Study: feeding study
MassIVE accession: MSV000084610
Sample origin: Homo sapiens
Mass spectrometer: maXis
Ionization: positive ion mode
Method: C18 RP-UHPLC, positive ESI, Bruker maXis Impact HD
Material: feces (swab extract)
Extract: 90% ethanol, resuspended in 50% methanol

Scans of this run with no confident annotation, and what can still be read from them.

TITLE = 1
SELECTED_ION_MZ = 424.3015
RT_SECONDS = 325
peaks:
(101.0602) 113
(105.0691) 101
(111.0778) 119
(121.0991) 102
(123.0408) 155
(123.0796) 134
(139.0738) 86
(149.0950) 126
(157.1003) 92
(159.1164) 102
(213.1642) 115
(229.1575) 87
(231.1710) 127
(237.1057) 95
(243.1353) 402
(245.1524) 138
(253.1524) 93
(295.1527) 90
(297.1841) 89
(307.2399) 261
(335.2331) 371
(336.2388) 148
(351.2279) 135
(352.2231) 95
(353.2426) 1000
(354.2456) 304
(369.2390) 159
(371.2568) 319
By mass alone: 159.1164 C12H15+, 101.0602 C5H9O2+.

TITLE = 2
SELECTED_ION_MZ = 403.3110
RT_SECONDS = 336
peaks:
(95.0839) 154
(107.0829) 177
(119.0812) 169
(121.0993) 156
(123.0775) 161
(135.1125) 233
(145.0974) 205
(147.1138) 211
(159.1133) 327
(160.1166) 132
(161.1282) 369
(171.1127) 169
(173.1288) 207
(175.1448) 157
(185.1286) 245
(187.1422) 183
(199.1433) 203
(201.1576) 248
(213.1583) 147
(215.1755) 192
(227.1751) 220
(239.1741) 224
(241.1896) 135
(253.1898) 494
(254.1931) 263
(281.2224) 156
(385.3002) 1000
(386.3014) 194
Mass differences fit H2O to 385.3002.

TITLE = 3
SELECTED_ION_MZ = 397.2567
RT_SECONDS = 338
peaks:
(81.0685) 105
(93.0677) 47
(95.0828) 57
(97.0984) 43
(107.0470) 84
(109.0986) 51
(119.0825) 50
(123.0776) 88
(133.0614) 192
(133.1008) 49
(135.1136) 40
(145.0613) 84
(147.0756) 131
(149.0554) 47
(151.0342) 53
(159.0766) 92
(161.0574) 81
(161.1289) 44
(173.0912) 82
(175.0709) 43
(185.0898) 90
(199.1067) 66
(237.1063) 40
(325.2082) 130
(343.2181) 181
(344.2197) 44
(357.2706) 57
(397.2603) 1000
Tentative composition C22H37O6+. The call may need more than this one scan.

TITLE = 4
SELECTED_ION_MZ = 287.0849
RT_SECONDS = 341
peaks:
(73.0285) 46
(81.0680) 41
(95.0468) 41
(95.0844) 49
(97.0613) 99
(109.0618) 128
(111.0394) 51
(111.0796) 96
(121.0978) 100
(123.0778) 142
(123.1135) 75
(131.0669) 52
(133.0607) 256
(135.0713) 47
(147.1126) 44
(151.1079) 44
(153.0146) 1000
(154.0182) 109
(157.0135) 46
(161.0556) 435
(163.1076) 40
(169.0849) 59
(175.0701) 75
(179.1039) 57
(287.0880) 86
Formula candidates: C9H16N2NaO7+ 0.19.

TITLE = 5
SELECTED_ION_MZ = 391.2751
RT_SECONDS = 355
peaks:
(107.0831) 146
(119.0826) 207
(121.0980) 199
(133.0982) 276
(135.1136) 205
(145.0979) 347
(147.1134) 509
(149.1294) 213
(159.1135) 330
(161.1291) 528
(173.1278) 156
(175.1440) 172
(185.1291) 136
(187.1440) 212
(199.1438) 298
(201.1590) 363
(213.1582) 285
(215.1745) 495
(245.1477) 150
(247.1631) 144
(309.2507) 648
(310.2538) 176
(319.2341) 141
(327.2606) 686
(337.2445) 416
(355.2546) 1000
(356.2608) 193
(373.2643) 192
Mass differences fit H2O to 373.2643, 2 H2O to 355.2546, 3 H2O to 337.2445, CH2O2 + H2O to 327.2606.

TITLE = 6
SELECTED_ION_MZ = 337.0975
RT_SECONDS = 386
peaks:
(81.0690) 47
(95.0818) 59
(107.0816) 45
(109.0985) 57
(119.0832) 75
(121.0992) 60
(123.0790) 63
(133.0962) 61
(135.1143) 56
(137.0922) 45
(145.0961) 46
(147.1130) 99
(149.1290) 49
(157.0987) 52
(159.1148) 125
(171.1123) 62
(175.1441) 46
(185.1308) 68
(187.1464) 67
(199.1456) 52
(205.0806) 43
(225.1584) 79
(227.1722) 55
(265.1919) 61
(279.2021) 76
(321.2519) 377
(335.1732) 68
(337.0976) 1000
By mass alone: 145.0961 C6H13N2O2+, 133.0962 C5H13N2O2+.

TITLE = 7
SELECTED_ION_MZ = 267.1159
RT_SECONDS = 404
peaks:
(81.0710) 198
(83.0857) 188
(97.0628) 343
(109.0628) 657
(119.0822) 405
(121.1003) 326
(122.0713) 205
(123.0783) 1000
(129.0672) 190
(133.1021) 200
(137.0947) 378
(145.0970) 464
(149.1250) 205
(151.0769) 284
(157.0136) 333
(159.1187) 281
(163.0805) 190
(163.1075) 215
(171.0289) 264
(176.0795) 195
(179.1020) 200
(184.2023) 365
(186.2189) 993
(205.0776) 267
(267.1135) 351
By mass alone: 133.1021 C10H13+, 83.0857 C6H11+, 81.0710 C6H9+.

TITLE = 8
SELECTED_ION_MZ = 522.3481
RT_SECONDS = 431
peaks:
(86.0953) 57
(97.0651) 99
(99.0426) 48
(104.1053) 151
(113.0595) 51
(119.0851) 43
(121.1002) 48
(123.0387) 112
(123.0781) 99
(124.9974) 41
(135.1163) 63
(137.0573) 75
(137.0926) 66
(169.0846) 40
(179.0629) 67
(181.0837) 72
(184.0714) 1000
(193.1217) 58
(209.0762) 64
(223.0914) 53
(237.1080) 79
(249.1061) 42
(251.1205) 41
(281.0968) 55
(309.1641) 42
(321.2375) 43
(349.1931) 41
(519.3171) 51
By mass alone: 135.1163 C10H15+, 86.0953 C5H12N+.

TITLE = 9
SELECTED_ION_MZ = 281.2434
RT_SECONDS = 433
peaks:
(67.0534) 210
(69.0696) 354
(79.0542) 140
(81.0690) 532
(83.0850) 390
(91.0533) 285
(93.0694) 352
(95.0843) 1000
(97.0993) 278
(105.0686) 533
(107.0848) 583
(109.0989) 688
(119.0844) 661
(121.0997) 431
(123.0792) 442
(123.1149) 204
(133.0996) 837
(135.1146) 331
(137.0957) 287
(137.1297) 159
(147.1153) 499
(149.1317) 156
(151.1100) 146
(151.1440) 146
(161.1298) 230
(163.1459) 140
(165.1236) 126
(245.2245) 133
By mass alone: 79.0542 C6H7+, 69.0696 C5H9+.

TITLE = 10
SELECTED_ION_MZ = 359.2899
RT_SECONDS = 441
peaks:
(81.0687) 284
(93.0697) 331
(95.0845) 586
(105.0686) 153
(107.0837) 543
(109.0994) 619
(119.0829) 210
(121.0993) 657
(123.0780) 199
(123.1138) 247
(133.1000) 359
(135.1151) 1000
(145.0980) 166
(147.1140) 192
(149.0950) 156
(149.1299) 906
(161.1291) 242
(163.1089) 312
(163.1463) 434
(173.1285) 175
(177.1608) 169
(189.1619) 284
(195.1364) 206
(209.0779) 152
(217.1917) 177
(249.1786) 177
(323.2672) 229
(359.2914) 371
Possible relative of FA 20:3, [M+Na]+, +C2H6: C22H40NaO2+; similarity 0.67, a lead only. Mass differences fit 2 H2O to 323.2672. By mass alone: 93.0697 C7H9+.

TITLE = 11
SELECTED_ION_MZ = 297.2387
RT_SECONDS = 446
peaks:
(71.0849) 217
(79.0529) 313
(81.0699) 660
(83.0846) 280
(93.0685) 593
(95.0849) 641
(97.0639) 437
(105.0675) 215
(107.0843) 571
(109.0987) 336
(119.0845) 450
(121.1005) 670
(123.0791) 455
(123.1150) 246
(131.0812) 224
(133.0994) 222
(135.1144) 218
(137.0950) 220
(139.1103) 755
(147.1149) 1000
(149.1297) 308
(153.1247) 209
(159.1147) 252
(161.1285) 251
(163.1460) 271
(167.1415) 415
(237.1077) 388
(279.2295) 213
Mass differences fit H2O to 279.2295. By mass alone: 95.0849 C7H11+, 83.0846 C6H11+, 81.0699 C6H9+, 71.0849 C5H11+.

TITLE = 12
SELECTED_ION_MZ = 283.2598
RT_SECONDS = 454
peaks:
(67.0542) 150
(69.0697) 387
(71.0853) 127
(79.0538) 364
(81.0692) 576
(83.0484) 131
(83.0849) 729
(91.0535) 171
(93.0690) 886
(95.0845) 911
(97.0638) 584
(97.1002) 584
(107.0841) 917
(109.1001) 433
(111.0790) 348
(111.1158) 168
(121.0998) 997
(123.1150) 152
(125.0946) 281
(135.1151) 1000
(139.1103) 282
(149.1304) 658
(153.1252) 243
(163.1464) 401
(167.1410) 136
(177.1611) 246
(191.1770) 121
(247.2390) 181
Mass differences fit 2 H2O to 247.2390. By mass alone: 83.0849 C6H11+, 79.0538 C6H7+, 71.0853 C5H11+, 69.0697 C5H9+, 67.0542 C5H7+.

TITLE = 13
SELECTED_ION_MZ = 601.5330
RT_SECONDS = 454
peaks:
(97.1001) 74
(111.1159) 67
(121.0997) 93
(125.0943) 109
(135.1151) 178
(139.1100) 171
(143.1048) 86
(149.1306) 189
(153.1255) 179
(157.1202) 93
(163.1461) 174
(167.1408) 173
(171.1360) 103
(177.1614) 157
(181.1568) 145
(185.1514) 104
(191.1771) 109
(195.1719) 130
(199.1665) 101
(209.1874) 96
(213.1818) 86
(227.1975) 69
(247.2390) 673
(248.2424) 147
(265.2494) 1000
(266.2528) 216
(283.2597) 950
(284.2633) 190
By mass alone: 111.1159 C8H15+, 97.1001 C7H13+.

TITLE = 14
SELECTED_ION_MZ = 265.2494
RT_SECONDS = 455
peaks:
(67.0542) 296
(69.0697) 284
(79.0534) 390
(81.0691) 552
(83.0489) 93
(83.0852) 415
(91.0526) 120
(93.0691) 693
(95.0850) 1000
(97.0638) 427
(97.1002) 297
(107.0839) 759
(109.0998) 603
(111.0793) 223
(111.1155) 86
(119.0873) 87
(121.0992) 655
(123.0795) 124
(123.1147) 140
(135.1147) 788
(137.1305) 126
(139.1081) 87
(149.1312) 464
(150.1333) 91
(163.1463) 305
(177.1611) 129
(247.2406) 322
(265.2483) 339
By mass alone: 111.1155 C8H15+.

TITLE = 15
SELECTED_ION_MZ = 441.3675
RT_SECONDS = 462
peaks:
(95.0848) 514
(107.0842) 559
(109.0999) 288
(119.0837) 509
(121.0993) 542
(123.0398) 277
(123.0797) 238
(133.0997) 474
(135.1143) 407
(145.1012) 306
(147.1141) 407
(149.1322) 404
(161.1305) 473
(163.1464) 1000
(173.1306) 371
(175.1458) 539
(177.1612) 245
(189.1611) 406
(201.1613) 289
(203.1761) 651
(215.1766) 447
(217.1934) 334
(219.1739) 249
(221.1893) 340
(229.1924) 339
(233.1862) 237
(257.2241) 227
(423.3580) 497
Mass differences fit H2O to 423.3580. By mass alone: 149.1322 C11H17+, 145.1012 C11H13+.

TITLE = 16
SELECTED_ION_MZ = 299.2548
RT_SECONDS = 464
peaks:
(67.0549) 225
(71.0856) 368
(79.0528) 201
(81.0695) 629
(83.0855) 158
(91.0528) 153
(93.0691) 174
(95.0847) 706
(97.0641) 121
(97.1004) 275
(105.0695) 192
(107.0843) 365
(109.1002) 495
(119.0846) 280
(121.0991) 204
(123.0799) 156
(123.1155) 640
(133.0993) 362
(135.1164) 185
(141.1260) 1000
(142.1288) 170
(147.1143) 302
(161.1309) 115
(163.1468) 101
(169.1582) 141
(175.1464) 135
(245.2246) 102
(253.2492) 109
Mass differences fit CH2O2 to 253.2492. By mass alone: 97.1004 C7H13+, 83.0855 C6H11+, 81.0695 C6H9+, 71.0856 C5H11+, 67.0549 C5H7+.

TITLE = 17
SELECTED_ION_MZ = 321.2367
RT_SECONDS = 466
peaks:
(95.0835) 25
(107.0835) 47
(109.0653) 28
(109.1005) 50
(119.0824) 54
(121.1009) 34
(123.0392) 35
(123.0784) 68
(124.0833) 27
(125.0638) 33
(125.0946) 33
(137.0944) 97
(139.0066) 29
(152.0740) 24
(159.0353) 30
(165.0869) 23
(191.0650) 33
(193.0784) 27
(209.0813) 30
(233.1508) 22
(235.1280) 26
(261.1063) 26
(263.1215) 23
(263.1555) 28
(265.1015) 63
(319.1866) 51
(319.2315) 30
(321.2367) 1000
By mass alone: 121.1009 C9H13+, 109.1005 C8H13+, 109.0653 C7H9O+.

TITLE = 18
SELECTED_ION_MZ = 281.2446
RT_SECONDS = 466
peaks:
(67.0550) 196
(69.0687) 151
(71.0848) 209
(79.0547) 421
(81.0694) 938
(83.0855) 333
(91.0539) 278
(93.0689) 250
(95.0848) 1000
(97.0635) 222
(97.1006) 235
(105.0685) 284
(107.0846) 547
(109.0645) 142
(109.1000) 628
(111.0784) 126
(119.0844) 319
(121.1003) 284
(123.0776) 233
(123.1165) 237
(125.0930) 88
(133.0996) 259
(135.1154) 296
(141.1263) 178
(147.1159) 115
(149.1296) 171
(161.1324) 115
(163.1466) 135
By mass alone: 81.0694 C6H9+, 79.0547 C6H7+, 71.0848 C5H11+, 69.0687 C5H9+, 67.0550 C5H7+.

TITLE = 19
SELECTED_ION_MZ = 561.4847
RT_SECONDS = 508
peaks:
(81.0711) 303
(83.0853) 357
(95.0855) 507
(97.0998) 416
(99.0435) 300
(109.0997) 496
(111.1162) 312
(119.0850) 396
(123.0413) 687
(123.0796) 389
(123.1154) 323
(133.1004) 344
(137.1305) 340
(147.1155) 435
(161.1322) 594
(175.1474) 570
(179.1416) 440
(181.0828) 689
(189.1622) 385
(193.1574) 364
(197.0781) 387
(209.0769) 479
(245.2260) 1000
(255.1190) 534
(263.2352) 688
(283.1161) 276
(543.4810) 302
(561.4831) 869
Tentative composition C36H65O4+. This scan alone may not settle the call. (p = 0.87).
Assigned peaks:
- 561.4831 C36H65O4+ precursor
- 263.2352 C18H31O+
- 245.2260 C18H29+
- 193.1574 C13H21O+
- 189.1622 C14H21+
- 179.1416 C12H19O+
- 175.1474 C13H19+
- 161.1322 C12H17+
- 147.1155 C11H15+
- 133.1004 C10H13+
- 119.0850 C9H11+
- 111.1162 C8H15+
- 99.0435 C5H7O2+
- 95.0855 C7H11+
- 83.0853 C6H11+
